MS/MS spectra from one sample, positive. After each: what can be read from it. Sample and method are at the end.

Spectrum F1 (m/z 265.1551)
177.0553:100 C10H9O3+;
265.1548:76 C14H21N2O3+ precursor;
248.1290:12 C14H18NO3+;
145.0261:7;
149.0560:7;
89.1078:4 C4H13N2+;
115.0852:3;
178.0636:3;
117.0322:3
Assignment: [M+H]+ of C14H20N2O3; best candidate, uncertain: Feruloylputrescine, COc1cc(C=CC(=O)NCCCCN)ccc1O. A better scan would help confirm this. (p = 0.66). Observed at 1.5 min.
Structure candidates for C14H20N2O3 [M+H]+, most likely first: 66% Feruloylputrescine, COc1cc(C=CC(=O)NCCCCN)ccc1O | 9% COc1ccc(C=CC(=O)NCCCCN)cc1O | 25% none of these

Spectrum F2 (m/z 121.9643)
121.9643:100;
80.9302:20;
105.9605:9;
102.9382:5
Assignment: Reads as inorganic or metal-containing ion. A better scan would help confirm this. (p = 0.74). Observed at 5.8 min.

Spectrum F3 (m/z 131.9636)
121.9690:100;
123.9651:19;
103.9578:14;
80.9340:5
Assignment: Reads as inorganic or metal-containing ion. (p = 0.80). Observed at 6.8 min.

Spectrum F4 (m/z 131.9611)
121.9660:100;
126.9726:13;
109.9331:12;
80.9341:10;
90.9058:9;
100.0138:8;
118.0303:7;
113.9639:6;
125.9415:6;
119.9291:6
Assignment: Reads as inorganic or metal-containing ion. A better scan would help confirm this. (p = 0.69). Observed at 8.0 min.

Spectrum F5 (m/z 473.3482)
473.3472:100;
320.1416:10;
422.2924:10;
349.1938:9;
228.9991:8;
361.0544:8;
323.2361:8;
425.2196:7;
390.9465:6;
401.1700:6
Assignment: Best ion formula, uncertain: C24H50NaO7+. Another ion of the same compound would help confirm this. Observed at 8.5 min.

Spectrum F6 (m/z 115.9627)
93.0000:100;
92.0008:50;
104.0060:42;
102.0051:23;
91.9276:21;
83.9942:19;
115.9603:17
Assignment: Reads as inorganic or metal-containing ion. A better scan would help confirm this. (p = 0.72). Observed at 10.5 min.

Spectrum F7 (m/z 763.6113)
393.2999:100 C24H41O4+;
394.3049:27;
395.3132:10;
281.1835:6;
200.8313:5;
371.9136:4
Assignment: [2M+Na]+ of C22H42O4; best candidate, uncertain: Di(2-ethylhexyl) adipate, CCCCC(CC)COC(=O)CCCCC(=O)OCC(CC)CCCC. Another ion of the same compound would help confirm this. (p = 0.53). Observed at 11.5 min.

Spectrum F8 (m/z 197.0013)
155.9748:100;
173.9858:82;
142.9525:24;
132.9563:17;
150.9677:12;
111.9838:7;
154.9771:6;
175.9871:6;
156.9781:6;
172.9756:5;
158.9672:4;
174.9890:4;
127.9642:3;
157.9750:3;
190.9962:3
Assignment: Reads as inorganic or metal-containing ion. (p = 0.80). Observed at 14.9 min.

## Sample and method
Organism: Citrus sinensis
Mass spectrometer: maXis 4G
This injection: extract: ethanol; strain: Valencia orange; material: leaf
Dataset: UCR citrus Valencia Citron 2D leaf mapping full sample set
